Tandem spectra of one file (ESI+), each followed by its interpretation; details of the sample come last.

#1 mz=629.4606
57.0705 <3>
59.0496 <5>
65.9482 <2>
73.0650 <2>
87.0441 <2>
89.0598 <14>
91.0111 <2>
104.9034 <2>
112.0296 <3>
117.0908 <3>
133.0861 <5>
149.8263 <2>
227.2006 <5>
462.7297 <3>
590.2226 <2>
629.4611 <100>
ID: Tentatively CCCCCCCCCCCCCCCCCC(=O)OCCOCCOCCOCCOCCOCCOCCOC or a related isomer (C33H66O9, [M+Na]+). Likely class: Fatty Acyls. Another ion of the same compound would help confirm this. Eluted at 535 s.
Fragment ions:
57.0705 C4H9+
59.0496 C3H7O+
73.0650 C4H9O+
87.0441 C4H7O2+
117.0908 C6H13O2+
227.2006 C14H27O2+
629.4611 C33H66NaO9+ precursor

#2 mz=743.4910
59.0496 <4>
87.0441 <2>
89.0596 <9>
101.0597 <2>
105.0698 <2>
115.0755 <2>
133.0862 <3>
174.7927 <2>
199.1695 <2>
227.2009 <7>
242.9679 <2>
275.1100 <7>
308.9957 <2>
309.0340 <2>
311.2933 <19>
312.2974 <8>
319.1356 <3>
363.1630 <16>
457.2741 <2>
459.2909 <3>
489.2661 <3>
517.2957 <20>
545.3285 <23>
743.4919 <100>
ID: Low-mass fragments fit 115.0755 C6H11O2+, 105.0698 C8H9+, 101.0597 C5H9O2+, 89.0596 C4H9O2+, 87.0441 C4H7O2+, 59.0496 C3H7O+. Eluted at 537 s.

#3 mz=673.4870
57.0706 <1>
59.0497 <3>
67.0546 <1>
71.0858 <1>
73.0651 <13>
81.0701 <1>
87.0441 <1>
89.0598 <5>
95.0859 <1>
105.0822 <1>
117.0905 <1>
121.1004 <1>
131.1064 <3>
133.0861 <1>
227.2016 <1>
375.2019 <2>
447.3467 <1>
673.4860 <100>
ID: Tentatively CCCCCCCCCCCCCCCCCC(=O)OCCOCCOCCOCCOCCOCCOCCOCCOC or a related isomer (C35H70O10, [M+Na]+). Another ion of the same compound would help confirm this. Eluted at 533 s.
Fragment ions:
57.0706 C4H9+
59.0497 C3H7O+
67.0546 C5H7+
71.0858 C5H11+
73.0651 C4H9O+
81.0701 C6H9+
87.0441 C4H7O2+
95.0859 C7H11+
117.0905 C6H13O2+
121.1004 C9H13+
131.1064 C7H15O2+
227.2016 C14H27O2+
673.4860 C35H70NaO10+ precursor

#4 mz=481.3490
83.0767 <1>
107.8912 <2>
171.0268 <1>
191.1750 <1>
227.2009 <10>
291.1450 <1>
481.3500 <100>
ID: Likely formula C26H50O6 ([M+Na]+, ion C26H50NaO6+). Likely class: Fatty Acyls. Another ion of the same compound would help confirm this. Eluted at 535 s.
Fragment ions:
171.0268 C5H8NaO5+
227.2009 C14H27O2+
481.3500 C26H50NaO6+ precursor

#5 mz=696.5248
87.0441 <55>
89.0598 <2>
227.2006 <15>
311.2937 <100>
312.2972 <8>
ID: Tentatively CCCCCCCCCCCCCCCCCC(=O)OCCOCCOCCOCCOCCOCCOCCOCCOC(C)=O or a related isomer (C36H70O11, [M+NH4]+). Likely class: Fatty Acyls. Eluted at 536 s.
Candidates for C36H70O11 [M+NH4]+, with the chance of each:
CCCCCCCCCCCCCCCCCC(=O)OCCOCCOCCOCCOCCOCCOCCOCCOC(C)=O, p=0.34
CCCCCCCCCCCCCCCCCC(=O)OCCOCCOCCOCCOCCOCCOCCOCCC(=O)OC, p=0.27
other, p=0.39
Fragment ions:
87.0441 C4H7O2+
227.2006 C14H27O2+
311.2937 C20H39O2+

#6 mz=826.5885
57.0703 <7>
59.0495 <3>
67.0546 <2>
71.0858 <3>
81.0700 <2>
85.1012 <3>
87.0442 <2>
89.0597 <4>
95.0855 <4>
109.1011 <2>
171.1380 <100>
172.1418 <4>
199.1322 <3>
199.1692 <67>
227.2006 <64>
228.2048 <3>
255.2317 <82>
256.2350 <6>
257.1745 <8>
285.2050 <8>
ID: Low-mass fragments fit 171.1380 C10H19O2+, 57.0703 C4H9+. Eluted at 534 s.

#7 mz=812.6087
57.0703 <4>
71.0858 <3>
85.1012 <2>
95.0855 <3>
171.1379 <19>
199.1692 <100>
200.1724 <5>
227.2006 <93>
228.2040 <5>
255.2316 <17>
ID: [M+NH4]+ of C42H82O13; probably CCCCCCCCCCCC(=O)OCCOCCOCCOCCOCCOCCOCCOCCOCCOCCOC(=O)CCCCCCCCC or a near isomer. Likely class: Glycerolipids. Eluted at 537 s.
Candidates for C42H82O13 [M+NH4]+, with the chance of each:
CCCCCCCCCCCC(=O)OCCOCCOCCOCCOCCOCCOCCOCCOCCOCCOC(=O)CCCCCCCCC, p=0.76
other, p=0.24
Fragment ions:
171.1379 C10H19O2+
199.1692 C12H23O2+
227.2006 C14H27O2+
255.2316 C16H31O2+

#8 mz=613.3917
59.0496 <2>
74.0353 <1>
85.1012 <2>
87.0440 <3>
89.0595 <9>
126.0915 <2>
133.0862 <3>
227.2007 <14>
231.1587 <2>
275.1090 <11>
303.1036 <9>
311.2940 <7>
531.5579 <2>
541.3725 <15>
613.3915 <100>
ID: Likely formula C31H58O10 ([M+Na]+, ion C31H58NaO10+). Eluted at 532 s.
Fragment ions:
59.0496 C3H7O+
85.1012 C6H13+
87.0440 C4H7O2+
89.0595 C4H9O2+
227.2007 C14H27O2+
231.1587 C12H23O4+
275.1090 C10H20NaO7+
311.2940 C20H39O2+
613.3915 C31H58NaO10+ precursor

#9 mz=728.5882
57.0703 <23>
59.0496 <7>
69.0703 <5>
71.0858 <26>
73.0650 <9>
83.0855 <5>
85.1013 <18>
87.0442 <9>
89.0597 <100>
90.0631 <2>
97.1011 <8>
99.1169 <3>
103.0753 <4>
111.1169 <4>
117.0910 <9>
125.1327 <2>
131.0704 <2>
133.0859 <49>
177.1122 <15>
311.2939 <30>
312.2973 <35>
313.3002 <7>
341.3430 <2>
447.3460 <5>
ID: Tentatively CCCCCCCCCCCCCCCCCCOCCOCCOCCOCCOCCOCCOCCOCCOCCOCCO or a related isomer (C38H78O11, [M+NH4]+). Likely class: Organooxygen compounds. Eluted at 535 s.
Candidates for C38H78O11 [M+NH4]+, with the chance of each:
CCCCCCCCCCCCCCCCCCOCCOCCOCCOCCOCCOCCOCCOCCOCCOCCO, p=0.41
CCCCCCCCCCCCCCCCCCOCCOCCOCCOCCOCCOCCOCCOCC(O)COC(C)CO, p=0.05
other, p=0.54
Fragment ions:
57.0703 C4H9+
59.0496 C3H7O+
69.0703 C5H9+
71.0858 C5H11+
73.0650 C4H9O+
83.0855 C6H11+
85.1013 C6H13+
87.0442 C4H7O2+
97.1011 C7H13+
117.0910 C6H13O2+
311.2939 C20H39O2+

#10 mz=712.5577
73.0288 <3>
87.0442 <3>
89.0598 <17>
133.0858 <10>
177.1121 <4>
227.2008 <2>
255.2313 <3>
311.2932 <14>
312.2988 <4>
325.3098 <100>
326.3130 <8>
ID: Tentative composition C37H78NO11+. Eluted at 532 s.
Candidates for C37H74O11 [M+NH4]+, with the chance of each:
CCCCCCCCCCCCCCCCCCC(=O)OCCOCCOCCOCCOCCOCCOCCOCCOCCO, p=0.44
other, p=0.56
Fragment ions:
311.2932 C20H39O2+
325.3098 C21H41O2+

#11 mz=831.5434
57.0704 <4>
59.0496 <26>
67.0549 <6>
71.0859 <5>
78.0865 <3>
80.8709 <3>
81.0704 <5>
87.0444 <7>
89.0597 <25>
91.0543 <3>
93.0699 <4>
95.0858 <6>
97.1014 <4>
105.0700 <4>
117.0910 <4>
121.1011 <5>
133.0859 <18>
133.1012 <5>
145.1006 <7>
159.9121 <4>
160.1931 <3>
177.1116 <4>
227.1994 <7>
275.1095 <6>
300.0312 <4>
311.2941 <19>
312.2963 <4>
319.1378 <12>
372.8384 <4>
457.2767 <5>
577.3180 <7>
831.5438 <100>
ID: Low-mass fragments fit 145.1006 C11H13+, 121.1011 C9H13+, 117.0910 C6H13O2+, 105.0700 C8H9+, 97.1014 C7H13+, 95.0858 C7H11+, 93.0699 C7H9+, 91.0543 C7H7+, 89.0597 C4H9O2+, 87.0444 C4H7O2+, 81.0704 C6H9+, 71.0859 C5H11+, 67.0549 C5H7+, 59.0496 C3H7O+, 57.0704 C4H9+. Eluted at 533 s.

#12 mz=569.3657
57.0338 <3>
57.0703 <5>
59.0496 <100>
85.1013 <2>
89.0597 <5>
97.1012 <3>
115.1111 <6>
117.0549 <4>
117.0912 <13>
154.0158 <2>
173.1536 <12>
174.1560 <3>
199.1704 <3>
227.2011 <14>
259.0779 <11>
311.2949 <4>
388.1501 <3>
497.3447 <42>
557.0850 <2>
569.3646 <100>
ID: Low-mass fragments fit 173.1536 C10H21O2+, 117.0912 C6H13O2+, 59.0496 C3H7O+, 57.0703 C4H9+. Candidate ion formulas, none certain: C29H54NaO9+ (86% of fragment height). Eluted at 533 s.

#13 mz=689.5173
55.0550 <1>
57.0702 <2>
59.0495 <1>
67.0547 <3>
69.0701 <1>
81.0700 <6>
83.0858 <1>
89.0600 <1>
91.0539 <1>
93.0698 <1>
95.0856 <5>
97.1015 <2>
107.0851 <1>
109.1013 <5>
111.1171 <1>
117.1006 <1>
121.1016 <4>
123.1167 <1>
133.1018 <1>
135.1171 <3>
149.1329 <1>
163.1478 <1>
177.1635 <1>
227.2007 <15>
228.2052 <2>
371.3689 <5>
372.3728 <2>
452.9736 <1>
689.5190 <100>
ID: Tentatively CCCCCCCCCCCCOCC(C)OCC(C)OCC(C)OCC(C)OCC(C)OCC(C)OCCOCCOCCO or a related isomer (C36H74O10, [M+Na]+). Another ion of the same compound would help confirm this. Eluted at 537 s.
Fragment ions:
55.0550 C4H7+
57.0702 C4H9+
59.0495 C3H7O+
67.0547 C5H7+
69.0701 C5H9+
81.0700 C6H9+
83.0858 C6H11+
91.0539 C7H7+
93.0698 C7H9+
95.0856 C7H11+
97.1015 C7H13+
107.0851 C8H11+
109.1013 C8H13+
111.1171 C8H15+
121.1016 C9H13+
123.1167 C9H15+
135.1171 C10H15+
149.1329 C11H17+
163.1478 C12H19+
177.1635 C13H21+
227.2007 C14H27O2+
371.3689 C27H47+
689.5190 C36H74NaO10+ precursor

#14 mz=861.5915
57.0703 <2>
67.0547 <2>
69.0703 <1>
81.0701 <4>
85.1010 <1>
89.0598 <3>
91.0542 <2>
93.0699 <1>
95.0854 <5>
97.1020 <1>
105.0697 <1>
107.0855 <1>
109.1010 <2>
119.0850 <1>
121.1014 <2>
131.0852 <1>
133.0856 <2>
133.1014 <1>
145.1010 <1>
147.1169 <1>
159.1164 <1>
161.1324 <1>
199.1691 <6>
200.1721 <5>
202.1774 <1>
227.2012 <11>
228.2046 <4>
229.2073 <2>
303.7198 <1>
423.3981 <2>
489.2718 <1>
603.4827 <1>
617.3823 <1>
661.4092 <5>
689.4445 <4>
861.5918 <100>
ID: Likely formula C44H86O14 ([M+Na]+, ion C44H86NaO14+). Eluted at 533 s.
Candidates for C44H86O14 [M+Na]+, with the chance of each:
CCCCCCCCCCCC(=O)OCCOCCOCCOCCOCCOCCOCCOCCOCCOCCOCCOC(=O)CCCCCCCCC, p=0.38
other, p=0.62
Fragment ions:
57.0703 C4H9+
67.0547 C5H7+
69.0703 C5H9+
81.0701 C6H9+
85.1010 C6H13+
89.0598 C4H9O2+
91.0542 C7H7+
93.0699 C7H9+
95.0854 C7H11+
97.1020 C7H13+
105.0697 C8H9+
107.0855 C8H11+
109.1010 C8H13+
119.0850 C9H11+
121.1014 C9H13+
131.0852 C10H11+
145.1010 C11H13+
147.1169 C11H15+
159.1164 C12H15+
161.1324 C12H17+
199.1691 C12H23O2+
227.2012 C14H27O2+
603.4827 C34H67O8+
689.4445 C34H66NaO12+
861.5918 C44H86NaO14+ precursor

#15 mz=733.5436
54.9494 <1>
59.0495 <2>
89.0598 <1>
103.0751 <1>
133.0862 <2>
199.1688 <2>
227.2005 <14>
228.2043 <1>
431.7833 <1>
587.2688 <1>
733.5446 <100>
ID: Tentatively CCCCCCCCCCCCCCCCCCOCCOCCOCCOCCOCCOCCOCCOCCOCCOCCO or a related isomer (C38H78O11, [M+Na]+). Another ion of the same compound would help confirm this. Eluted at 535 s.
Fragment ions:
59.0495 C3H7O+
103.0751 C5H11O2+
199.1688 C12H23O2+
227.2005 C14H27O2+
733.5446 C38H78NaO11+ precursor

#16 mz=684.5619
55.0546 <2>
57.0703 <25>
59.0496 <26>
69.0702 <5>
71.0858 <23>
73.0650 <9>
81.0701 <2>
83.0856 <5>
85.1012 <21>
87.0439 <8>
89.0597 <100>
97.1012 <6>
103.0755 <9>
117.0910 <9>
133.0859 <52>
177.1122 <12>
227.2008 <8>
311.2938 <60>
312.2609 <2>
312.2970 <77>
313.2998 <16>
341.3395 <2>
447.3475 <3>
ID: Likely formula C36H74O10 ([M+NH4]+, ion C36H78NO10+). Likely class: Organooxygen compounds. Eluted at 537 s.
Candidates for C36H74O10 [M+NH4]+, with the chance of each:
CCCCCCCCCCCCCCCCCCOCCOCCOCCOCCOCCOCCOCCOCCOCCO, p=0.30
CCCCCCCCCCCCCCCCOCC(C)OCC(C)OCCOCCOCCOCCOCCOCCOCCO, p=0.17
CCCCCCCCCCCCCCOCC(C)OCC(C)OCC(C)OCC(C)OCCOCCOCCOCCOCCO, p=0.04
other, p=0.49
Fragment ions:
57.0703 C4H9+
59.0496 C3H7O+
69.0702 C5H9+
71.0858 C5H11+
73.0650 C4H9O+
83.0856 C6H11+
85.1012 C6H13+
87.0439 C4H7O2+
97.1012 C7H13+
103.0755 C5H11O2+
117.0910 C6H13O2+
227.2008 C14H27O2+
311.2938 C20H39O2+

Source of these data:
Sample origin: Homo sapiens
Mass spectrometer: Q Exactive
Study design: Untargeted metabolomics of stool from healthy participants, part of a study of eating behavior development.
Sample metadata: method: C18 RP-UHPLC, Q Exactive, positive mode; material: stool; extract: ethanol-water (9:1); clinical group: healthy
Dataset: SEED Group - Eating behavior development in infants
